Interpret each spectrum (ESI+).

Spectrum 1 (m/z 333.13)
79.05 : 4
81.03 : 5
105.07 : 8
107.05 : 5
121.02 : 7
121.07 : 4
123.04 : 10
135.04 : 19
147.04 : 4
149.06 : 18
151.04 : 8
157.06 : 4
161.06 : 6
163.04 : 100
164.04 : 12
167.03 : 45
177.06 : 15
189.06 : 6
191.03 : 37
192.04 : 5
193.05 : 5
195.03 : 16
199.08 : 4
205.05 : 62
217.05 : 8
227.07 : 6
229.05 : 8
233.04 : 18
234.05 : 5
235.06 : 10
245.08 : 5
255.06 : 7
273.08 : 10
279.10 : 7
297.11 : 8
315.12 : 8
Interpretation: Best ion formula, uncertain: C18H21O6+. RT = 145 s

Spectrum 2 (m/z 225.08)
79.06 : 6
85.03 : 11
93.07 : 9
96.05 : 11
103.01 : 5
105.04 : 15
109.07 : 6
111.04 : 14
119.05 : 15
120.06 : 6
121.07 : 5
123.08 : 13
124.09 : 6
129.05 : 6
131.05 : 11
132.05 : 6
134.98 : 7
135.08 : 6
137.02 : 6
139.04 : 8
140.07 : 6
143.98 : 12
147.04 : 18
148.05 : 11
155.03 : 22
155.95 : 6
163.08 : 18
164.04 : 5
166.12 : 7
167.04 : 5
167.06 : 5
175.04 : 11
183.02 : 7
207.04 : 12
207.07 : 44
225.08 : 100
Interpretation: Best ion formula, uncertain: C11H13O5+. RT = 153 s

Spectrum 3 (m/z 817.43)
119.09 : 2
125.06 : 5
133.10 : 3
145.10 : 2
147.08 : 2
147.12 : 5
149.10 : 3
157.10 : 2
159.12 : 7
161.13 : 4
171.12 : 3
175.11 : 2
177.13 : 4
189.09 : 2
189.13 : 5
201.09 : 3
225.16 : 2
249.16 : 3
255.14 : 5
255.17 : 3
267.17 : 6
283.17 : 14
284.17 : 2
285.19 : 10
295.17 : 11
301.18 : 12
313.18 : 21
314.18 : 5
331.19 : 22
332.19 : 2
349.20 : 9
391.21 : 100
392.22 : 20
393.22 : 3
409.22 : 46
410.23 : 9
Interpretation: Best ion formula, uncertain: C44H65O14+. RT = 165 s

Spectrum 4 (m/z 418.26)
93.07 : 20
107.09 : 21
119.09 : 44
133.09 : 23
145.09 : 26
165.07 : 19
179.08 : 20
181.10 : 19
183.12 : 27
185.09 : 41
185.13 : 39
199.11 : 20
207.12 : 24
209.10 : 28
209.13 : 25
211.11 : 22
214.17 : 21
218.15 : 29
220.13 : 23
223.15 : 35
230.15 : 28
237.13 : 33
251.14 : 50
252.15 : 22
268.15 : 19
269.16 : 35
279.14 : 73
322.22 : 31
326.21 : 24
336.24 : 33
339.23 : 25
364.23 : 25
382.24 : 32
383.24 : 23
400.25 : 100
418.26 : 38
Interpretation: Best ion formula, uncertain: C24H36NO5+. RT = 174 s

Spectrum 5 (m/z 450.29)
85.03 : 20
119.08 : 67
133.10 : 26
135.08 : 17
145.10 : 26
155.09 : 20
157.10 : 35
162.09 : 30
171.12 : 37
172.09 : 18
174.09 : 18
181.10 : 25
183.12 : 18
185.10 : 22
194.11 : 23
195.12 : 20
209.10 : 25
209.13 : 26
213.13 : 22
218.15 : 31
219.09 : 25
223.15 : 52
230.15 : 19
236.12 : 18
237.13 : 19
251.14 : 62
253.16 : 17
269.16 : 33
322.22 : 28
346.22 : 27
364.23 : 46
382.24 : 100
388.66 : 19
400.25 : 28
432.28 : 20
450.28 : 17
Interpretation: Best ion formula, uncertain: C25H40NO6+. RT = 178 s

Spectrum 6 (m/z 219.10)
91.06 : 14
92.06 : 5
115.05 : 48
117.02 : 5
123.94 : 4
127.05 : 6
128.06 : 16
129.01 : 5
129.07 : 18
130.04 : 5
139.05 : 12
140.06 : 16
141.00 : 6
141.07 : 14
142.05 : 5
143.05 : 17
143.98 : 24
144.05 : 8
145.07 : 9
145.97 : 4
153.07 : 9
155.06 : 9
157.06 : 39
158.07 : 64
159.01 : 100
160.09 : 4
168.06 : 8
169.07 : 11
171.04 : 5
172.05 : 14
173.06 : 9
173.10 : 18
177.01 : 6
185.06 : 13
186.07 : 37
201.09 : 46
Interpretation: Best ion formula, uncertain: C13H15O3+. RT = 190 s

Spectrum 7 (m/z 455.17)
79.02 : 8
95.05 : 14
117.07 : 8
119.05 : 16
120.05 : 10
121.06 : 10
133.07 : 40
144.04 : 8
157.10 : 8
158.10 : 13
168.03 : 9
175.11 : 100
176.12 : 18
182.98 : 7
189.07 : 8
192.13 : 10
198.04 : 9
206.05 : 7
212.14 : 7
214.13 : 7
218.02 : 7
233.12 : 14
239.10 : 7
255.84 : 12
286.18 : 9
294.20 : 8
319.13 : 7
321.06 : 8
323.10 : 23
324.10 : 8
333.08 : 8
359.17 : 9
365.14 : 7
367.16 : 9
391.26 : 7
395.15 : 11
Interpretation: Likely COC(=O)C1(Cc2ccc(O)c(CC=C(C)C)c2)OC(=O)C(OC)=C1c1ccc(O)c(O)c1 or a close isomer (C25H26O8, [M+H]+). RT = 202 s.
Ranked candidates for C25H26O8 [M+H]+: COC(=O)C1(Cc2ccc(O)c(CC=C(C)C)c2)OC(=O)C(OC)=C1c1ccc(O)c(O)c1, p=43% | COC(=O)C1(Cc2ccc(O)c(CC=C(C)C)c2)OC(=O)C(OC)=C1c1ccc(O)cc1O (in silico), p=5% | not listed, p=52%

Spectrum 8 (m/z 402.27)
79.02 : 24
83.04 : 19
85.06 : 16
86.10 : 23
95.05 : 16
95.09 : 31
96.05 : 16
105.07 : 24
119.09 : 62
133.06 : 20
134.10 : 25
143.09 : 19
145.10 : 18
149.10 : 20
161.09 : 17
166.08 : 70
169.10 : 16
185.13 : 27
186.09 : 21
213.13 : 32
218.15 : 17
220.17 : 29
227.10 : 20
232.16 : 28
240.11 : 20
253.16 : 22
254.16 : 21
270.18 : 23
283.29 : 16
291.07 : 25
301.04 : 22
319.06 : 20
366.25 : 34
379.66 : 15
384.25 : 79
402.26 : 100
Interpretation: Best ion formula, uncertain: C24H36NO4+. RT = 204 s

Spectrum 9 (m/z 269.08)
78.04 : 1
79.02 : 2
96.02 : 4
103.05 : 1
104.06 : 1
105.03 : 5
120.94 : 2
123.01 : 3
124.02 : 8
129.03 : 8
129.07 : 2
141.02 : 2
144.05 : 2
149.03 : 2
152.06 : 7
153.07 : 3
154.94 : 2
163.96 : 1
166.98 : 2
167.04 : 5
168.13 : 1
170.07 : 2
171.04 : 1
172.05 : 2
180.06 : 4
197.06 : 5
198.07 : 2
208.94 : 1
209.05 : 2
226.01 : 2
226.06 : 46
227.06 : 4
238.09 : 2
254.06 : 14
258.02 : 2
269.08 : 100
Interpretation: [M+H]+ of C16H12O4; best candidate, uncertain: Tectochrysin, COc1cc(O)c2c(=O)cc(-c3ccccc3)oc2c1. Likely class: Flavonoids. RT = 227 s.
Ranked candidates for C16H12O4 [M+H]+: Tectochrysin, COc1cc(O)c2c(=O)cc(-c3ccccc3)oc2c1, p=56% | not listed, p=44%

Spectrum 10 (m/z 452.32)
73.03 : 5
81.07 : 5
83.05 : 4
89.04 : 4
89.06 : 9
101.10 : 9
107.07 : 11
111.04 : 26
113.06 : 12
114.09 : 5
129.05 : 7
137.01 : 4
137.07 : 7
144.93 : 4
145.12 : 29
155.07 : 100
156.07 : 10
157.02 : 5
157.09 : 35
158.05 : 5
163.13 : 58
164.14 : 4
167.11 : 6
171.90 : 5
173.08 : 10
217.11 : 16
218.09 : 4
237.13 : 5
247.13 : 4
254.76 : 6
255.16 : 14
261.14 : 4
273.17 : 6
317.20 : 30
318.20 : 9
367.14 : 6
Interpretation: Tentatively Bis[2-(2-butoxyethoxy)ethyl] hexandioate, CCCCOCCOCCOC(=O)CCCCC(=O)OCCOCCOCCCC or a related isomer (C22H42O8, [M+NH4]+). RT = 237 s.
Ranked candidates for C22H42O8 [M+NH4]+: Bis[2-(2-butoxyethoxy)ethyl] hexandioate, CCCCOCCOCCOC(=O)CCCCC(=O)OCCOCCOCCCC, p=21% | not listed, p=79%

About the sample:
Acquired on: Maxis II HD Bruker q-TOF
This injection: run type: standard
Title: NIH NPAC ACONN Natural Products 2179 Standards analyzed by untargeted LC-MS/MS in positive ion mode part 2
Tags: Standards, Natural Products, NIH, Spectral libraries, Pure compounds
